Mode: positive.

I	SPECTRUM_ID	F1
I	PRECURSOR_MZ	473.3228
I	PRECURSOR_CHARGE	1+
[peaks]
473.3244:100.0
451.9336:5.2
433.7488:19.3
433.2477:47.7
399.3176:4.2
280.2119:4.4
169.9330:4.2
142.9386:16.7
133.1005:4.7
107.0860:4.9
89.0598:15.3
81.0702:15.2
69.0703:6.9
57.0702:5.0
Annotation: Ion formula C27H46NaO5+; adduct and structure open. Another ion of the same compound would help confirm this. Observed at 4.8 min.

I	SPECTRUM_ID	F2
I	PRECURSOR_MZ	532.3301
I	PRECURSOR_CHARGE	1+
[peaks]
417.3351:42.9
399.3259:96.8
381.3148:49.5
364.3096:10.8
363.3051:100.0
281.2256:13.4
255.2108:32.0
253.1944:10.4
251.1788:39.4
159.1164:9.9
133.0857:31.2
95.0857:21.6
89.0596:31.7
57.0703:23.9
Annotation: Tentative composition C27H50NO7S+. A better scan would help confirm this. Observed at 4.8 min.

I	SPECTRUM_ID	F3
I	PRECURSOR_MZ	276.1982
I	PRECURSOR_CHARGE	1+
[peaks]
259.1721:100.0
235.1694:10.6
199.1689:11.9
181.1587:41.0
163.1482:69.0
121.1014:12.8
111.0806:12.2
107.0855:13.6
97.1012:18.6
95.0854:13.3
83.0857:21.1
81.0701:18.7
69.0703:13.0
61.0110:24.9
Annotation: Mass differences fit NH3 to 259.1721. Formula candidates: C14H30NO2S+ (score 0.78, explains 93%). The first would be C14H29NO2S as [M+H]+. Under C14H30NO2S+: peaks explained: 259.1721 C14H27O2S+, 199.1689 C12H23O2+, 181.1587 C12H21O+, 163.1482 C12H19+, 121.1014 C9H13+, 111.0806 C7H11O+, 107.0855 C8H11+, 97.1012 C7H13+, 95.0854 C7H11+, 83.0857 C6H11+, 81.0701 C6H9+, 69.0703 C5H9+, 61.0110 C2H5S+. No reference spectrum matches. Observed at 4.8 min.

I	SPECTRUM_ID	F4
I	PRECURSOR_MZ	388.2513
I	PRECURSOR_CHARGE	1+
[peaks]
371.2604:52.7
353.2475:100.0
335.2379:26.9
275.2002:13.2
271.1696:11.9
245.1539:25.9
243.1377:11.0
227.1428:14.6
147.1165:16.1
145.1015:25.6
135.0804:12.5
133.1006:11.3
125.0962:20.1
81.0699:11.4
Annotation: Tentative composition C20H38NO4S+. A better scan would help confirm this. Much of the strong signal is not assigned to this ion. Observed at 4.8 min.

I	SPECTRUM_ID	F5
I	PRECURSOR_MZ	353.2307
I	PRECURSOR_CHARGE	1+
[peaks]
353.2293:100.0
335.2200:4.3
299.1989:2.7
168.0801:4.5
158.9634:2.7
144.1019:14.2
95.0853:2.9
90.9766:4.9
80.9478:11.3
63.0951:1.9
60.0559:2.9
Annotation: Mass differences fit H2O to 335.2200, 3 H2O to 299.1989. Low-mass fragments fit 144.1019 C7H14NO2+, 95.0853 C7H11+. No formula scored well. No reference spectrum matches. Observed at 4.8 min.

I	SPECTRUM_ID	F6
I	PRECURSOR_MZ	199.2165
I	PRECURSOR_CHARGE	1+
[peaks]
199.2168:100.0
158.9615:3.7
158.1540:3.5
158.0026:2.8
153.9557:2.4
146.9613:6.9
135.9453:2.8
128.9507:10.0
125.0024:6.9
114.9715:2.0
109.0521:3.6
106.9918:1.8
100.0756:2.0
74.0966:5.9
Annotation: Low-mass fragments fit 74.0966 C4H12N+. No formula scored well. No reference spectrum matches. Observed at 4.9 min.

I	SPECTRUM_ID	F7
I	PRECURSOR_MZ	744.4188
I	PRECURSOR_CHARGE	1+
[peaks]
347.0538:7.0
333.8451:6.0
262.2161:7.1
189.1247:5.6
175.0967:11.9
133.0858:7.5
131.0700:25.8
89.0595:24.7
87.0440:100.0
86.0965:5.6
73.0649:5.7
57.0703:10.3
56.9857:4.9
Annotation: Low-mass fragments fit 89.0595 C4H9O2+, 87.0440 C4H7O2+, 86.0965 C5H12N+, 73.0649 C4H9O+, 57.0703 C4H9+. Possible markers: 89.0595 (polyethylene glycol unit). Formula candidates: C37H62NO14+ (score 0.12, explains 85%). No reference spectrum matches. Observed at 4.9 min.

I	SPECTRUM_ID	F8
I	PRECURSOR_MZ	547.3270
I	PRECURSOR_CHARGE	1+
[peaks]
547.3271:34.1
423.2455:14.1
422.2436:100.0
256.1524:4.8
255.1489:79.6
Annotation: C32H43N4O4+; most likely C32H42N4O4 as [M+H]+. No structure assigned. Likely class: Tetrapyrroles and derivatives. Estimated probability 0.80. Observed at 4.9 min.
Peak assignments: 255.1489 C16H19N2O+ | 422.2436 C25H32N3O3+ loss of C7H11NO | 547.3271 C32H43N4O4+ (precursor)

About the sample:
Organism or sample type: Homo sapiens
Mass spectrometer: Q Exactive
Study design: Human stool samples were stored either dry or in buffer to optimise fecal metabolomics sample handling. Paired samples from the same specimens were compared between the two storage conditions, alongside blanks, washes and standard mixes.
Method: C18 RP UHPLC positive, Q Exactive
Treatment: stored in buffer
Material: stool
Project: Neurogerm Core buffer-stored samples.
